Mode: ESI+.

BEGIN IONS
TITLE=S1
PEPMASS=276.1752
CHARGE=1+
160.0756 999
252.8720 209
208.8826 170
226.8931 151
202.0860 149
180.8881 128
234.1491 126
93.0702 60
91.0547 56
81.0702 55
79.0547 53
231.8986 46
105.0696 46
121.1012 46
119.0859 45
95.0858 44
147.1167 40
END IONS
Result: Tentative composition C20H22N+. This scan alone may not settle the call. Much of the strong signal is not assigned to this ion. It comes off at 5.6 min.

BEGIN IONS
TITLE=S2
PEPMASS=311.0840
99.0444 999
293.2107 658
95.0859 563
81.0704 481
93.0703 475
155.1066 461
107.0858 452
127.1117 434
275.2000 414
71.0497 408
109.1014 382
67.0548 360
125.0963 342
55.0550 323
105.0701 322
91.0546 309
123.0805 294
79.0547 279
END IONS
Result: Fragments with one fitting formula: 109.1014 C8H13+, 107.0858 C8H11+, 105.0701 C8H9+, 95.0859 C7H11+, 93.0703 C7H9+, 91.0546 C7H7+, 81.0704 C6H9+, 79.0547 C6H7+, 71.0497 C4H7O+, 67.0548 C5H7+, 55.0550 C4H7+. Possible markers: 91.0546 (benzyl or tropylium). It comes off at 5.6 min.

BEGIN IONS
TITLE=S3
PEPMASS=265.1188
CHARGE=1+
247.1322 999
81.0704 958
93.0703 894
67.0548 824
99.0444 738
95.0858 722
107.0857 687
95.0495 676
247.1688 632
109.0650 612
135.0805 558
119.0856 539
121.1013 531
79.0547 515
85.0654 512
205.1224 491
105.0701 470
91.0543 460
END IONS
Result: Tentative composition C13H17N2O4+. This scan alone may not settle the call. Estimated probability 0.81. It comes off at 5.6 min.
Ranked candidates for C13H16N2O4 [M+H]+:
- 0.17 Phenylacetylglutamine, NC(=O)CCC(NC(=O)Cc1ccccc1)C(=O)O
- 0.83 other
Assigned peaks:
- 67.0548: C5H7+
- 79.0547: C6H7+
- 81.0704: C6H9+
- 85.0654: C5H9O+
- 91.0543: C7H7+
- 93.0703: C7H9+
- 95.0495: C6H7O+
- 95.0858: C7H11+
- 99.0444: C5H7O2+
- 105.0701: C8H9+
- 107.0857: C8H11+
- 109.0650: C7H9O+
- 119.0856: C9H11+
- 121.1013: C9H13+
- 135.0805: C9H11O+

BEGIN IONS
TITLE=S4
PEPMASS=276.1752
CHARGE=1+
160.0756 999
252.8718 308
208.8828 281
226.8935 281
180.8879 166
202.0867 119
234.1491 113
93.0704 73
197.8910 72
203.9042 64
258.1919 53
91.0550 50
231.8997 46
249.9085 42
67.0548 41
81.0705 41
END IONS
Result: Tentative composition C20H22N+. This scan alone may not settle the call. Much of the strong signal is not assigned to this ion. It comes off at 5.6 min.

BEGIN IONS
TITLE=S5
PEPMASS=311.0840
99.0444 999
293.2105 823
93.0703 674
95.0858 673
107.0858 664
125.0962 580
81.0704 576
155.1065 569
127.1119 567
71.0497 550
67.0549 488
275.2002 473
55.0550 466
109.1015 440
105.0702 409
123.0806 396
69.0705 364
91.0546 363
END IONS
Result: Fragments with one fitting formula: 109.1015 C8H13+, 107.0858 C8H11+, 105.0702 C8H9+, 95.0858 C7H11+, 93.0703 C7H9+, 91.0546 C7H7+, 81.0704 C6H9+, 71.0497 C4H7O+, 69.0705 C5H9+, 67.0549 C5H7+, 55.0550 C4H7+. Possible markers: 91.0546 (benzyl or tropylium). It comes off at 5.6 min.

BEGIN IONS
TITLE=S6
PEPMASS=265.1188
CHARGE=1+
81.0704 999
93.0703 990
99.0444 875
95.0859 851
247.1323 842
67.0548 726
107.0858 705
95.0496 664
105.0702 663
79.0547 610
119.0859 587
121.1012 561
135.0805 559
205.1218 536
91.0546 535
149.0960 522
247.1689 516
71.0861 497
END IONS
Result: Tentative composition C13H17N2O4+. This scan alone may not settle the call. Estimated probability 0.81. It comes off at 5.6 min.
Ranked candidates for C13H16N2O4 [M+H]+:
- 0.17 Phenylacetylglutamine, NC(=O)CCC(NC(=O)Cc1ccccc1)C(=O)O
- 0.83 other
Assigned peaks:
- 67.0548: C5H7+
- 71.0861: C5H11+
- 79.0547: C6H7+
- 81.0704: C6H9+
- 91.0546: C7H7+
- 93.0703: C7H9+
- 95.0496: C6H7O+
- 95.0859: C7H11+
- 99.0444: C5H7O2+
- 105.0702: C8H9+
- 107.0858: C8H11+
- 119.0859: C9H11+
- 121.1012: C9H13+
- 135.0805: C9H11O+
- 149.0960: C10H13O+

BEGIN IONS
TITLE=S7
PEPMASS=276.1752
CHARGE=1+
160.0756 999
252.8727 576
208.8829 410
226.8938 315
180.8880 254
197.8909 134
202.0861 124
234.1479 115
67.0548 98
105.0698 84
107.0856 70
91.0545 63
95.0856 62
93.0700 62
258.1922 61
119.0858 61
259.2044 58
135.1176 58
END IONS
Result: Tentative composition C20H22N+. This scan alone may not settle the call. Much of the strong signal is not assigned to this ion. It comes off at 5.6 min.

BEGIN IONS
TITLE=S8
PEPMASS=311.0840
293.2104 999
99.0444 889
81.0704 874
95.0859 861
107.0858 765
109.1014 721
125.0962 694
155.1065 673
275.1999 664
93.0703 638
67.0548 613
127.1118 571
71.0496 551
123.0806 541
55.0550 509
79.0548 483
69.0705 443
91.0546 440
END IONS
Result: Fragments with one fitting formula: 109.1014 C8H13+, 107.0858 C8H11+, 95.0859 C7H11+, 93.0703 C7H9+, 91.0546 C7H7+, 81.0704 C6H9+, 79.0548 C6H7+, 69.0705 C5H9+, 67.0548 C5H7+, 55.0550 C4H7+. Possible markers: 91.0546 (benzyl or tropylium). It comes off at 5.6 min.

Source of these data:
Source given for the study: chemicals
Mass spectrometer: Q Exactive Plus
This injection: dose: 0.005 uM; time: 2880 min; setting: Metal surface; material: hydroxybupropion
Project: Swabbing Project Massive Documents data
